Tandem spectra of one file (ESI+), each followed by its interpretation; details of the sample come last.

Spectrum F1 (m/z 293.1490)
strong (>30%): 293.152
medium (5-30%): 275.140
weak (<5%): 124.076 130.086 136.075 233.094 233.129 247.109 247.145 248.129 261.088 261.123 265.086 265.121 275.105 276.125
Neutral losses: CH4O to 261.123. By mass alone: 130.086 C6H12NO2+. Observed at 2.9 min.

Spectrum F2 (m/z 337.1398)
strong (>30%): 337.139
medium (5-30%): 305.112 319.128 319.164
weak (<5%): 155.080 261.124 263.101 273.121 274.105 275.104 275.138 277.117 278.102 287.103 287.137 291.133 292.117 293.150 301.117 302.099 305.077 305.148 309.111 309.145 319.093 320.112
Neutral losses: H2O to 319.128, CH4O to 305.112, 2 H2O to 301.117, CH2O2 to 291.133. Tentative composition C16H21N2O6+. Estimated probability 0.81. Observed at 2.8 min.

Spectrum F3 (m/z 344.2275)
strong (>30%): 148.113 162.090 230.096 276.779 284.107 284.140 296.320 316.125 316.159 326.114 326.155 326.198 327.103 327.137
Tentative composition C14H34NO8+. This scan alone may not settle the call. Observed at 2.9 min.

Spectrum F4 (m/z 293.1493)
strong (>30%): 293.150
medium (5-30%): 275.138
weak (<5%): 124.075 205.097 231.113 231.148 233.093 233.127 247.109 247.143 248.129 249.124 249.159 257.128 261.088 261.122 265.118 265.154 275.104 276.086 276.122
Neutral losses: H2O to 275.138, CO to 265.154, CH4O to 261.122, CO2 to 249.159. [M+H]+ of C15H20N2O4; best candidate, uncertain: Epiderstatin, CC1CC(C)C(O)=NC1=CC(=O)CC1CC(=O)N=C(O)C1. Estimated probability 0.56. Observed at 2.5 min.
Structure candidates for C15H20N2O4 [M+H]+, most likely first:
  Epiderstatin, CC1CC(C)C(O)=NC1=CC(=O)CC1CC(=O)N=C(O)C1, p=0.56
  CC1(C)CC(=N)C(=C(O)CC2CC(=O)NC(=O)C2)C(=O)C1, p=0.03
  none of these, p=0.41

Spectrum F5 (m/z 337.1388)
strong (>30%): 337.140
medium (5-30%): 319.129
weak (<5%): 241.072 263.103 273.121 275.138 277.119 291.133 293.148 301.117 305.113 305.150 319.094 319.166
Neutral losses: CH4O to 305.113, CO2 to 293.148, CH2O2 to 291.133. Observed at 2.4 min.

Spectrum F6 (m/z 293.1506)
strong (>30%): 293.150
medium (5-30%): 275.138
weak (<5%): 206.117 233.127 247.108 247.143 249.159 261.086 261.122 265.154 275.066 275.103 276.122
Neutral losses: H2O to 275.138, CO to 265.154, CO2 to 249.159. Ion C15H21N2O4+, likely [M+H]+ of C15H20N2O4; structure open. Estimated probability 0.81. Observed at 2.7 min.
Structure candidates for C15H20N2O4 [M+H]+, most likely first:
  Epiderstatin, CC1CC(C)C(O)=NC1=CC(=O)CC1CC(=O)N=C(O)C1, p=0.32
  Bripiodionen, CC(C)C1OC(=C2C(=O)C(CC(N)=O)N=C2O)C=CC1C, p=0.10
  none of these, p=0.58

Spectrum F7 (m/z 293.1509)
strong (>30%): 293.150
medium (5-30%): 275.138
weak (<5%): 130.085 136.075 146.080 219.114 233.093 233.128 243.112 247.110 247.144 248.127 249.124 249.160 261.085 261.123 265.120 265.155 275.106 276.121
By mass alone: 136.075 C8H10NO+, 130.085 C6H12NO2+. Observed at 2.9 min.

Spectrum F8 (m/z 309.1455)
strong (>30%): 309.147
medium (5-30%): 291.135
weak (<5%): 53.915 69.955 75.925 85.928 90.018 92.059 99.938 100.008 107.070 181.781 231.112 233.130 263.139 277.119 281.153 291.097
Neutral losses: H2O to 291.135, CH4O to 277.119, CH2O2 to 263.139. Candidate ion formulas, none certain: C13H26O6P+ (27% of fragment height). Observed at 2.7 min.

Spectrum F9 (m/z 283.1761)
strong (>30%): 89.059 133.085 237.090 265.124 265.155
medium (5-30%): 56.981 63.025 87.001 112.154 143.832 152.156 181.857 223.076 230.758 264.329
By mass alone: 133.085 C6H13O3+, 89.059 C4H9O2+. Possible markers: 133.085 (polyethylene glycol unit), 89.059 (polyethylene glycol unit). Observed at 2.7 min.

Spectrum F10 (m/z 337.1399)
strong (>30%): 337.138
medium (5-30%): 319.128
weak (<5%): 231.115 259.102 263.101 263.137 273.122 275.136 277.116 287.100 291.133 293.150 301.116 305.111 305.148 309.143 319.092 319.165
Neutral losses: H2O to 319.128, CO2 to 293.150. Tentative composition C16H21N2O6+. Estimated probability 0.81. Observed at 2.4 min.

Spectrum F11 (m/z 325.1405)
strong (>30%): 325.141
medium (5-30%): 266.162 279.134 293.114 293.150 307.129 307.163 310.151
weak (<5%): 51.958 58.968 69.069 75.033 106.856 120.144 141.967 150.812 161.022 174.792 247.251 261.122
Neutral losses: H2O to 307.129, CH4O to 293.114, CH2O2 to 279.134. Observed at 2.9 min.

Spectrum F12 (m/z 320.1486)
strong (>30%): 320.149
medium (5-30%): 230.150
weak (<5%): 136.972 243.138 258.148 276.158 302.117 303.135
Neutral losses: CO2 to 276.158. Ion formula C17H22NO5+; adduct and structure open. Observed at 2.6 min.

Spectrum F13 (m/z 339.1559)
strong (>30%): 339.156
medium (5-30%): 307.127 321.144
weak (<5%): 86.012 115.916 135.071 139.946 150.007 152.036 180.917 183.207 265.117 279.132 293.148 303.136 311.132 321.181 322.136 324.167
Neutral losses: H2O to 321.144. Tentative composition C16H23N2O6+. This ion alone may not settle the call. Estimated probability 0.76. Observed at 2.8 min.

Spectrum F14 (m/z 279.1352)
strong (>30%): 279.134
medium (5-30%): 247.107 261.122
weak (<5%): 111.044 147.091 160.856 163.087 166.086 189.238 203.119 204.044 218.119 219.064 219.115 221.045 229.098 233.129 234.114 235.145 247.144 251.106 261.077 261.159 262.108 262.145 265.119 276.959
Neutral losses: NH3 to 262.108, CH4O to 247.107, CO2 to 235.145, CH2O2 to 233.129. By mass alone: 166.086 C9H12NO2+, 147.091 C9H11N2+. Observed at 2.9 min.

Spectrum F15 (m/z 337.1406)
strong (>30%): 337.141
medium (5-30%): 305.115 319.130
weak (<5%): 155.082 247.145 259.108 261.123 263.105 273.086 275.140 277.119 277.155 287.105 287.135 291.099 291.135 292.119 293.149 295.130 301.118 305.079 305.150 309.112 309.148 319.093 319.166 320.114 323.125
Neutral losses: H2O to 319.130, CH4O to 305.115, CH2O2 to 291.135, C2H4O2 to 277.119. Tentative composition C19H22NaO4+. This scan alone may not settle the call. Observed at 2.8 min.

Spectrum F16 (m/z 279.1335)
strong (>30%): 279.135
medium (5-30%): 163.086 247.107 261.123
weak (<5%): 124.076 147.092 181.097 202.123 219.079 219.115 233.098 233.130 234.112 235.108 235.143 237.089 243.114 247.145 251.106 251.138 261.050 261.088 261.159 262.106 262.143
Neutral losses: NH3 to 262.106, H2O to 261.123, CH4O to 247.107. Candidate ion formulas, none certain: C14H19N2O4+ (52% of fragment height). Top candidate: [M+H]+ of C14H18N2O4. Observed at 2.5 min.

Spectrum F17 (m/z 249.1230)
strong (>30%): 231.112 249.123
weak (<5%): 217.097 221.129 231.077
Neutral losses: H2O to 231.112. Ion C13H17N2O3+, likely [M+H]+ of C13H16N2O3; structure open. Estimated probability 0.72. Observed at 2.5 min.
Structure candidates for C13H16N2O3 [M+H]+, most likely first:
  CC1=C(N2CC2)C(=O)C(CCO)=C(N2CC2)C1=O, p=0.07
  Cc1c(CO)c2c(n1C)C(=O)C=C(N(C)C)C2=O, p=0.07
  none of these, p=0.86

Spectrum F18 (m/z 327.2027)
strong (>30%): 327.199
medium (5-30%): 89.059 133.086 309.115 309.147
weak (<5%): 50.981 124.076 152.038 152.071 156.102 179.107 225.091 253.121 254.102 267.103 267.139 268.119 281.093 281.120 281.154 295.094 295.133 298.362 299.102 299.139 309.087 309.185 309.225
By mass alone: 133.086 C6H13O3+, 89.059 C4H9O2+. Possible markers: 133.086 (polyethylene glycol unit), 89.059 (polyethylene glycol unit). Observed at 2.9 min.

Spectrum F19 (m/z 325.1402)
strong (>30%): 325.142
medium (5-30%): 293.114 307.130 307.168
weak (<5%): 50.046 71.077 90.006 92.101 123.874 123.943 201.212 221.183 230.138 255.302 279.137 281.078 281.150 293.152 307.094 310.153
Neutral losses: CH4O to 293.114, CO2 to 281.150. Tentative composition C20H21O4+. Observed at 2.7 min.

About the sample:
Source given for the study: environmental samples
Instrument: LTQ Orbitrap Elite
Preparation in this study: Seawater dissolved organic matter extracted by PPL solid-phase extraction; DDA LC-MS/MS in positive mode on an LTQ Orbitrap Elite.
Sample: method: positive mode DDA LC-MS/MS, LTQ Orbitrap Elite; setting: coastal pier, diel sampling; material: seawater dissolved organic matter; extract: PPL solid-phase extraction
Dataset: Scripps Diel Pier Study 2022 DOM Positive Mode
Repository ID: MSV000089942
